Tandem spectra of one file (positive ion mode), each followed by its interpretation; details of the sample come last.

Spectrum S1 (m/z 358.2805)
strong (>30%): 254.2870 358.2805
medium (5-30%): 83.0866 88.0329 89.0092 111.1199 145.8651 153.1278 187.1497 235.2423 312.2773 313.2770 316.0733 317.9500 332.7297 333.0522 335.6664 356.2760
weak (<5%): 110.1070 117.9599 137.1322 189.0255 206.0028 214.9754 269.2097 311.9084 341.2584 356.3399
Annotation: Precursor loses CH2O2 to 312.2773. Fragments with one fitting formula: 83.0866 C6H11+. Tentative formulas, best first: C20H40NO2S+ (29% of fragment height). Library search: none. Retention 370 s.

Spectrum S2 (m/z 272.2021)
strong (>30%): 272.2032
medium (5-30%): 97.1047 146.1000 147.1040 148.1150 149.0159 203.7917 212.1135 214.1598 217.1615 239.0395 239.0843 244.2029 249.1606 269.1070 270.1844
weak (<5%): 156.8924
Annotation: Tentative composition C18H26NO+. This scan alone may not settle the call. Retention 370 s.

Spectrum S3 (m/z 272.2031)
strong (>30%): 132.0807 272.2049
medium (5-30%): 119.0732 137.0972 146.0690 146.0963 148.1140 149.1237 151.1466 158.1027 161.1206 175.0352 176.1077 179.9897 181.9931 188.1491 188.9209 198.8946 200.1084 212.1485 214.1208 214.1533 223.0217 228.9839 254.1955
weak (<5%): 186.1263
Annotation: Tentative formulas, best first: C18H26NO+ (41% of fragment height). Top candidate: [M+H]+ of C18H25NO. Assuming C18H26NO+: assigned ions: 200.1084 C13H14NO+, 176.1077 C11H14NO+, 148.1140 C10H14N+, 146.0963 C10H12N+, 137.0972 C9H13O+, 132.0807 C9H10N+. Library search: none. Retention 371 s.

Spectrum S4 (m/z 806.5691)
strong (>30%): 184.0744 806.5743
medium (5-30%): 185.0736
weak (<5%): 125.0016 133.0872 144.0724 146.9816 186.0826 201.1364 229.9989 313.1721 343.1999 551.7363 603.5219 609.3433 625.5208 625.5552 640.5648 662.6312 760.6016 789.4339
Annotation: A weak lead: PC 38:6, C46H80NO8P, [M+H]+. This scan alone may not settle the call. Retention 373 s.
Peak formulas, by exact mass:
125.0016 C2H6O4P+
184.0744 C5H15NO4P+
806.5743 precursor

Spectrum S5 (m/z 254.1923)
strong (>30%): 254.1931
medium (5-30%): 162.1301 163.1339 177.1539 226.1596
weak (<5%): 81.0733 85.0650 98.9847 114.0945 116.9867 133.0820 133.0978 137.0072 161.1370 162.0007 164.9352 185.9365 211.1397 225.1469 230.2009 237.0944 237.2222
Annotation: No confident formula. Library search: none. Retention 375 s.

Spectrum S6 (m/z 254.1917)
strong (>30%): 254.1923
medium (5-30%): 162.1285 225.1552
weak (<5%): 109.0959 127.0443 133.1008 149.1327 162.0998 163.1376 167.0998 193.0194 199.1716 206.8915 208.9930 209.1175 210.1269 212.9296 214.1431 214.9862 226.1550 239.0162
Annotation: Fragments with one fitting formula: 162.1285 C11H16N+, 149.1327 C11H17+. No confident formula. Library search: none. Retention 377 s.

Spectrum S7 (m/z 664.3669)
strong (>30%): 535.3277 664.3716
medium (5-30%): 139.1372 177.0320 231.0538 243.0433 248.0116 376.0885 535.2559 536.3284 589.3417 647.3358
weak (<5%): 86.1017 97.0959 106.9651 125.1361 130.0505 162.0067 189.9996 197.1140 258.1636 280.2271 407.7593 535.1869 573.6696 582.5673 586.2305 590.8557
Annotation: Precursor loses C5H7NO3 to 535.3277. Fragments with one fitting formula: 130.0505 C5H8NO3+. No confident formula. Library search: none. Retention 381 s.

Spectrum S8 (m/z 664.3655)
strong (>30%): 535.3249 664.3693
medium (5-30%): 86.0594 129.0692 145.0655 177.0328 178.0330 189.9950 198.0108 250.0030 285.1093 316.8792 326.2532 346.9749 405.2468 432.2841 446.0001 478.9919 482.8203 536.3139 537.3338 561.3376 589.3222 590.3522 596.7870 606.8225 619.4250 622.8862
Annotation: Precursor loses C5H7NO3 to 535.3249. Fragments with one fitting formula: 86.0594 C4H8NO+. No confident formula. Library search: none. Retention 382 s.

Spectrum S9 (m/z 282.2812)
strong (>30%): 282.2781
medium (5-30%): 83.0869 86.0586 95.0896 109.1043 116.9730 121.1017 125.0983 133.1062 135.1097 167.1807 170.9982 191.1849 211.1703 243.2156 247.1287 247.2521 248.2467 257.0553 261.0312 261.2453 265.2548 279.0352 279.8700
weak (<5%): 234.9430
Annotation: Precursor loses NH3 to 265.2548. Fragments with one fitting formula: 167.1807 C12H23+, 83.0869 C6H11+. Tentative formulas, best first: C18H36NO+ (29% of fragment height). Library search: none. Retention 386 s.

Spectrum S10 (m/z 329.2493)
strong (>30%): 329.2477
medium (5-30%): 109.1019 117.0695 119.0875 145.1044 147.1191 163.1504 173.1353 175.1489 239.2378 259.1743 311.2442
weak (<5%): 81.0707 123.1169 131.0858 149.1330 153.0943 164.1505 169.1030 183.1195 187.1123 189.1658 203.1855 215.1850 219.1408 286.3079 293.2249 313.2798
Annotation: Ion formula C22H33O2+; adduct and structure open. Retention 386 s.

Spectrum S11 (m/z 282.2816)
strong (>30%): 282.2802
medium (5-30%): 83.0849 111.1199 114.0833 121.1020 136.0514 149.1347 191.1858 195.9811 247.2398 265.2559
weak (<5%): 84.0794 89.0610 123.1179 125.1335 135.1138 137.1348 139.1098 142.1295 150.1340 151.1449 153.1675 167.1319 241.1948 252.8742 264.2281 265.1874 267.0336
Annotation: Tentative composition C18H36NO+. Retention 388 s.

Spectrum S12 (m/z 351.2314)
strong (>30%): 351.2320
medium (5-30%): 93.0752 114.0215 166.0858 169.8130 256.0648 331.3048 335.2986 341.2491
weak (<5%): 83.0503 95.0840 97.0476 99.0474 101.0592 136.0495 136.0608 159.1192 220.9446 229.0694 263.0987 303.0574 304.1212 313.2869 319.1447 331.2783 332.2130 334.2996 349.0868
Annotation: Ion formula C22H32NaO2+; adduct and structure open. This ion alone may not settle the call. Retention 388 s.

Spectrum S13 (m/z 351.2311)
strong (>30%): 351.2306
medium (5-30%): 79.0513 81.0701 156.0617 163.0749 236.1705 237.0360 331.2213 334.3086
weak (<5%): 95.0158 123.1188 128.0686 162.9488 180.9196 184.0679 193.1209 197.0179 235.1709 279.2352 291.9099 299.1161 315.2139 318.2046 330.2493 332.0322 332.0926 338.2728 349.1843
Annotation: Ion formula C22H32NaO2+; adduct and structure open. This ion alone may not settle the call. Retention 389 s.

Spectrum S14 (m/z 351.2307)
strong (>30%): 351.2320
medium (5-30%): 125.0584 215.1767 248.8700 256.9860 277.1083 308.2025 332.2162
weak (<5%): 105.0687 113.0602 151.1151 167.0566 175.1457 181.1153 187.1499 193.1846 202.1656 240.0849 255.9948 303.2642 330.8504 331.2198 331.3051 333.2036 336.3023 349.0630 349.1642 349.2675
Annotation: Ion formula C22H32NaO2+; adduct and structure open. This ion alone may not settle the call. Retention 390 s.

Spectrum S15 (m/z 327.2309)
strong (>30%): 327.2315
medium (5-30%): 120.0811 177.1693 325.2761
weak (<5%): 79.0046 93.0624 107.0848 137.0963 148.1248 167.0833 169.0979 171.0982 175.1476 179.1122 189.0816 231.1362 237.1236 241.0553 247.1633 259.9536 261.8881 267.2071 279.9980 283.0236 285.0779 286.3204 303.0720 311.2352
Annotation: Fragments with one fitting formula: 120.0811 C8H10N+. No confident formula. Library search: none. Retention 396 s.

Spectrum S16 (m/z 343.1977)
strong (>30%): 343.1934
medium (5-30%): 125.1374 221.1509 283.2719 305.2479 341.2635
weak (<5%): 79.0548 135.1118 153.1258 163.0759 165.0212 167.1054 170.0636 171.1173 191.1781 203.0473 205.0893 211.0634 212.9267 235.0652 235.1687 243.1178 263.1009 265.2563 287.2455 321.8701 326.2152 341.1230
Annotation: Fragments with one fitting formula: 171.1173 C13H15+, 79.0548 C6H7+. No confident formula. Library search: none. Retention 396 s.

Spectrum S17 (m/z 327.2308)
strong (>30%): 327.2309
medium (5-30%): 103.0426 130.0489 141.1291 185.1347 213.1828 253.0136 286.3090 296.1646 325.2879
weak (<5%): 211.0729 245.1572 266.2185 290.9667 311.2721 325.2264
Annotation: Ion formula C20H32NaO2+; adduct and structure open. This ion alone may not settle the call. Retention 398 s.

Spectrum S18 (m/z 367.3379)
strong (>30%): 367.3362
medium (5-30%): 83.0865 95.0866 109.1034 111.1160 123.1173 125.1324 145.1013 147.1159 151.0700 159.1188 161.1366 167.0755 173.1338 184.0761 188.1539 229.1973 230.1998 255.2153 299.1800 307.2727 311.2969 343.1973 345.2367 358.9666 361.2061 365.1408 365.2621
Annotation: Fragments with one fitting formula: 173.1338 C13H17+, 159.1188 C12H15+, 145.1013 C11H13+, 125.1324 C9H17+, 123.1173 C9H15+, 95.0866 C7H11+, 83.0865 C6H11+. No confident formula. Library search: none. Retention 398 s.

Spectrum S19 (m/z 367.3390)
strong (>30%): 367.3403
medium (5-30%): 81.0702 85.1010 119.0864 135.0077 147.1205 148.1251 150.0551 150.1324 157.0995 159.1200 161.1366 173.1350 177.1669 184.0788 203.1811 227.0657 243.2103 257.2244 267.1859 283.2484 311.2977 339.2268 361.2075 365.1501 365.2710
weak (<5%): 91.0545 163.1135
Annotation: Tentative composition C27H43+. This scan alone may not settle the call. Retention 400 s.

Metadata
Organism or sample type: Mus musculus
Instrument: Bruker impact HD (Q-TOF)
Run details: time: embryonic day 17.5; material: maternal brain
Title: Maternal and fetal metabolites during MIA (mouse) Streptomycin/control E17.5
